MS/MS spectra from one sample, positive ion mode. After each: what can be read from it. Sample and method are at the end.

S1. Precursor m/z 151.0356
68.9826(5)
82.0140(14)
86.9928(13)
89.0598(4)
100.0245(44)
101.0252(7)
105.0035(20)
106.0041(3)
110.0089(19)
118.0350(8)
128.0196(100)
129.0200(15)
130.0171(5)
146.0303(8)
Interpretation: Probably not a sample metabolite as such: magnesium adduct ion, MgC5H7N2O2+. tR 285 s.

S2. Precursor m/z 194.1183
58.0656(16) <C3H8N+>
85.9456(5)
89.0598(15)
113.9639(12)
126.9726(6)
130.0172(8)
131.9515(11)
131.9748(4)
135.0445(48) <C8H7O2+ (C3H9N lost)>
135.1171(13) <C10H15+ (CHNO2 lost)>
149.0599(7) <C9H9O2+ (C2H7N lost)>
149.9618(15)
172.9778(10)
194.1181(100) <C11H16NO2+ precursor>
Interpretation: C11H16NO2+; most likely C11H15NO2 as [M+H]+. No structure assigned. tR 309 s.

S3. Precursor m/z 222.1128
58.0656(50) <C3H8N+>
91.0543(13) <C7H7+>
93.0700(19) <C7H9+>
113.9640(63)
119.0495(53) <C8H7O+>
121.0652(14) <C8H9O+>
141.9590(59)
155.9748(23)
159.9692(37)
165.0547(23) <C9H9O3+ (C3H7N lost)>
177.9567(13)
178.1230(55) <C11H16NO+ (CO2 lost)>
200.9730(18)
222.1127(100) <C12H16NO3+ precursor>
Interpretation: Ion formula probably C12H16NO3+. tR 297 s.

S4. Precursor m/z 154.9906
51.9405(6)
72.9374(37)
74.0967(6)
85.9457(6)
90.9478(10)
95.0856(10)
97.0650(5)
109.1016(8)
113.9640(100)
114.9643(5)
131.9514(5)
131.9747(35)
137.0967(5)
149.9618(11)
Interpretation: Likely inorganic or metal-containing ion. tR 272 s.

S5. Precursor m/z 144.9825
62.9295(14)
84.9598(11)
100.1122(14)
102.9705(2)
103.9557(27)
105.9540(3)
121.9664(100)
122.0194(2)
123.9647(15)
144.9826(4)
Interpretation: Likely inorganic or metal-containing ion. tR 288 s.

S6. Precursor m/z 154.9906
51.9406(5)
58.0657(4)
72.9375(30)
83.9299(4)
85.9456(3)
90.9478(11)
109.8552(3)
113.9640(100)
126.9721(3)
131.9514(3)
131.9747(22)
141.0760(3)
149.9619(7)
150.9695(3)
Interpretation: Likely inorganic or metal-containing ion. tR 313 s.

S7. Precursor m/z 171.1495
72.0447(49) <C3H6NO+ (C6H13N lost)>
88.9527(60)
89.0711(75) <C3H9N2O+ (C6H10 lost)>
89.9399(16)
100.1122(82) <C6H14N+ (C3H5NO lost)>
130.0616(15)
130.9668(28)
131.9303(17)
142.1470(18)
148.0276(16)
148.9771(43)
149.9404(39)
150.0144(20)
171.1494(100) <C9H19N2O+ precursor>
Interpretation: C9H19N2O+; most likely C9H18N2O as [M+H]+. No structure assigned. tR 312 s.
Chance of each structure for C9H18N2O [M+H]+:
3-Cyclohexyl-1,1-dimethylurea, CN(C)C(=O)NC1CCCCC1: 0.31
1-Cyclohexyl-3-ethylurea, CCNC(=O)NC1CCCCC1: 0.04
other: 0.65

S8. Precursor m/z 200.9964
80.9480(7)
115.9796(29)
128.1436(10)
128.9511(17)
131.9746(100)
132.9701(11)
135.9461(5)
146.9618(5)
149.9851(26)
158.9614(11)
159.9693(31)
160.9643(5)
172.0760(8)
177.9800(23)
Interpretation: Likely inorganic or metal-containing ion. tR 294 s.

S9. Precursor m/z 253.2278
69.0702(13) <C5H9+>
83.0857(17) <C6H11+>
84.0810(7) <C5H10N+>
95.0858(8) <C7H11+>
107.0859(9) <C8H11+>
109.1015(17) <C8H13+>
123.1174(10) <C9H15+>
123.9363(7)
127.0871(8) <C6H11N2O+>
210.2219(21) <C14H28N+ (HNCO lost)>
212.2382(13)
234.7991(8)
235.2491(8)
253.2276(100) <C15H29N2O+ precursor>
Interpretation: Ion formula probably C15H29N2O+. tR 305 s.
Chance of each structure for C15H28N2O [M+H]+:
CC(C)C=C1CCCCC1N(C)C(=O)NC(C)C: 0.05
2-[2-[(E)-dec-6-enyl]-1,2-dihydroimidazol-3-yl]ethanol, CCCC=CCCCCCC1NC=CN1CCO: 0.04
CC(CCC1OC1(C)C)CC1N2CCCN1CC2 (in silico): 0.03
other: 0.88

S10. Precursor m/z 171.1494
72.0447(44) <C3H6NO+ (C6H13N lost)>
88.9527(62)
89.0710(74) <C3H9N2O+ (C6H10 lost)>
100.1122(100) <C6H14N+ (C3H5NO lost)>
106.9634(21)
111.0808(15) <C7H11O+ (C2H8N2 lost)>
130.9669(32)
131.9303(16)
142.1469(16)
148.0279(20)
148.9774(29)
149.9406(34)
150.0145(18)
171.1494(86) <C9H19N2O+ precursor>
Interpretation: C9H19N2O+; most likely C9H18N2O as [M+H]+. No structure assigned. tR 279 s.
Chance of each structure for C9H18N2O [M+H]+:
3-Cyclohexyl-1,1-dimethylurea, CN(C)C(=O)NC1CCCCC1: 0.31
1-Cyclohexyl-3-ethylurea, CCNC(=O)NC1CCCCC1: 0.04
other: 0.65

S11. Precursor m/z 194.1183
58.0656(12) <C3H8N+>
85.9456(4)
89.0598(10)
125.9645(5)
126.9724(5)
130.0171(7)
131.9514(7)
135.0444(48) <C8H7O2+ (C3H9N lost)>
135.1170(12) <C10H15+ (CHNO2 lost)>
149.0600(7) <C9H9O2+ (C2H7N lost)>
149.9617(9)
170.9734(4)
172.9778(11)
194.1182(100) <C11H16NO2+ precursor>
Interpretation: Ion formula probably C11H16NO2+. tR 267 s.
Chance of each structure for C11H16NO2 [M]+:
(3-carboxyphenyl)methyl-trimethylazanium, C[N+](C)(C)Cc1cccc(C(=O)O)c1: 0.47
(4-carboxyphenyl)methyl-trimethylazanium, C[N+](C)(C)Cc1ccc(C(=O)O)cc1: 0.05
other: 0.48

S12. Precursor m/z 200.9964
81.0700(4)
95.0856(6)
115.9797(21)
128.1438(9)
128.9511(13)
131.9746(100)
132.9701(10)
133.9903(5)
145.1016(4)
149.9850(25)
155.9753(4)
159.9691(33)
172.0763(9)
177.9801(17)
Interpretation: Likely inorganic or metal-containing ion. tR 316 s.

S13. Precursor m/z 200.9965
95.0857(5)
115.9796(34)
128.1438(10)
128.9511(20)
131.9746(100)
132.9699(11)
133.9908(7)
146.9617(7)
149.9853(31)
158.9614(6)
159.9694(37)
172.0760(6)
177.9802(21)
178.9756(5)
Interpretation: Likely inorganic or metal-containing ion. tR 305 s.

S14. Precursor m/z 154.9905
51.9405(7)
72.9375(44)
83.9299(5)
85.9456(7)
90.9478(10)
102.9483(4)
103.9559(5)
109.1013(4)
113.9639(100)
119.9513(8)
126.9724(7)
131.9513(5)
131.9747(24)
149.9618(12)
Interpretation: Likely inorganic or metal-containing ion. tR 302 s.

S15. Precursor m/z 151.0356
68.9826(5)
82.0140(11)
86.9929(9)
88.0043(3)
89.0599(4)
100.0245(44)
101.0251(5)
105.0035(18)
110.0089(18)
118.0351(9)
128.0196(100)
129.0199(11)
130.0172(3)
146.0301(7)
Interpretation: Probably not a sample metabolite as such: magnesium adduct ion, MgC5H7N2O2+. tR 311 s.

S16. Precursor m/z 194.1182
58.0656(8) <C3H8N+>
83.9298(4)
89.0596(10)
125.9645(5)
126.9722(4)
130.0172(4)
131.9512(5)
135.0444(42) <C8H7O2+ (C3H9N lost)>
135.1171(13) <C10H15+ (CHNO2 lost)>
149.0601(6) <C9H9O2+ (C2H7N lost)>
149.9616(9)
166.0866(6) <C9H12NO2+ (C2H4 lost)>
172.9778(6)
194.1181(100) <C11H16NO2+ precursor>
Interpretation: Ion formula probably C11H16NO2+. tR 277 s.
Chance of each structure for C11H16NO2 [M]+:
(3-carboxyphenyl)methyl-trimethylazanium, C[N+](C)(C)Cc1cccc(C(=O)O)c1: 0.47
(4-carboxyphenyl)methyl-trimethylazanium, C[N+](C)(C)Cc1ccc(C(=O)O)cc1: 0.05
other: 0.48

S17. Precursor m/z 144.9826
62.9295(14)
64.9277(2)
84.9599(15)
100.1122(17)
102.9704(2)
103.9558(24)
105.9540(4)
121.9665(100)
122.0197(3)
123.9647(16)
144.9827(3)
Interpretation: Likely inorganic or metal-containing ion. tR 277 s.

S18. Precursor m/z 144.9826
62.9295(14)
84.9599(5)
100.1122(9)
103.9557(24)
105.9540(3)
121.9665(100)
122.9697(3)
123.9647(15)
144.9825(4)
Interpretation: Likely inorganic or metal-containing ion. tR 309 s.

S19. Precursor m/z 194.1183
58.0656(17) <C3H8N+>
89.0598(14)
113.9638(8)
125.9645(5)
126.9722(8)
130.0168(5)
131.9515(7)
135.0444(44) <C8H7O2+ (C3H9N lost)>
135.1171(16) <C10H15+ (CHNO2 lost)>
149.0599(9) <C9H9O2+ (C2H7N lost)>
149.9618(13)
154.9670(7)
172.9779(10)
194.1181(100) <C11H16NO2+ precursor>
Interpretation: Ion formula probably C11H16NO2+. tR 298 s.
Chance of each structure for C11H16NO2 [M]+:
(3-carboxyphenyl)methyl-trimethylazanium, C[N+](C)(C)Cc1cccc(C(=O)O)c1: 0.47
(4-carboxyphenyl)methyl-trimethylazanium, C[N+](C)(C)Cc1ccc(C(=O)O)cc1: 0.05
other: 0.48

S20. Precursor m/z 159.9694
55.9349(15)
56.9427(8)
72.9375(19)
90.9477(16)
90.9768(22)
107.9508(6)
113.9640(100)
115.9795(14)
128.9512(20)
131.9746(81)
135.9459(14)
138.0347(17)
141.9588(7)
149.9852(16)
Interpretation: Likely inorganic or metal-containing ion. tR 275 s.

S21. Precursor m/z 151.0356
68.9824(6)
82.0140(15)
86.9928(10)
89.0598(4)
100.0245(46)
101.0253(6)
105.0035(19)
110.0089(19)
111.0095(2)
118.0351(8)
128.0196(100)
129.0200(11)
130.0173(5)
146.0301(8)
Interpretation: Probably not a sample metabolite as such: magnesium adduct ion, MgC5H7N2O2+. tR 295 s.

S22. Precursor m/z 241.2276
55.0548(9) <C4H7+>
61.0401(16)
69.0703(19) <C5H9+>
73.0399(74) <C2H5N2O+>
81.0701(10) <C6H9+>
83.0857(18) <C6H11+>
97.1014(8) <C7H13+>
131.9747(12)
159.9695(8)
187.1487(12)
198.2223(18) <C13H28N+ (HNCO lost)>
223.1694(16)
226.0811(35)
241.2275(100) <C14H29N2O+ precursor>
Interpretation: C14H29N2O+; most likely C14H28N2O as [M+H]+. No structure assigned. tR 267 s.
Chance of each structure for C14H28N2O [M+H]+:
5,5-dipentyl-1,3-diazinan-2-one, CCCCCC1(CCCCC)CNC(=O)NC1: 0.08
4-undecylimidazolidin-2-one, CCCCCCCCCCCC1CNC(=O)N1: 0.08
other: 0.84

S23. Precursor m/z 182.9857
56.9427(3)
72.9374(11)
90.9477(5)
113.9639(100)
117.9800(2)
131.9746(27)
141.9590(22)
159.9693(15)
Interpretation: Likely inorganic or metal-containing ion. tR 298 s.

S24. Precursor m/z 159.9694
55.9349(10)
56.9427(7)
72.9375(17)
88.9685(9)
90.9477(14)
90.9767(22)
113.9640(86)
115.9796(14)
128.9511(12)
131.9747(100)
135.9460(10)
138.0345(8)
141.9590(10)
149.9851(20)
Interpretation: Likely inorganic or metal-containing ion. tR 317 s.

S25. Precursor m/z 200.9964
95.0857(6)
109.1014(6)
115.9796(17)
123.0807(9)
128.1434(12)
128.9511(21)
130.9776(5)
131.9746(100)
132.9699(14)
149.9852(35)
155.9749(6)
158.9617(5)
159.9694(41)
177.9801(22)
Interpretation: Likely inorganic or metal-containing ion. tR 284 s.

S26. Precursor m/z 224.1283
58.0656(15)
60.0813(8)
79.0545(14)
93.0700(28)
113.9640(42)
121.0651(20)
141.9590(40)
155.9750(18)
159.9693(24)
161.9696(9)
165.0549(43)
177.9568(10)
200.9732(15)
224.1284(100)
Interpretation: Ion formula C12H18NO3+; adduct and structure open. tR 279 s.

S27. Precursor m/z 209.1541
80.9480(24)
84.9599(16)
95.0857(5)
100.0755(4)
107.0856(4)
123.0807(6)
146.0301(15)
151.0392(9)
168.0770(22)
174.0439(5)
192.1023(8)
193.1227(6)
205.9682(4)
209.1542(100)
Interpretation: Ion formula C13H21O2+; adduct and structure open. This scan alone may not settle the call. tR 277 s.

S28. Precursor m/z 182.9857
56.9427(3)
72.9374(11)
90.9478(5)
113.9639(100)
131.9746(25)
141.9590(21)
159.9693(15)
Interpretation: Likely inorganic or metal-containing ion. tR 288 s.

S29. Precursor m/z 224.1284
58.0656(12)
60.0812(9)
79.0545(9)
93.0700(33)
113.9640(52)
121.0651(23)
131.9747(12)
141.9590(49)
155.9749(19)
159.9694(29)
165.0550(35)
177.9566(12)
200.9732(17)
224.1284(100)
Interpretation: Ion formula C12H18NO3+; adduct and structure open. tR 291 s.
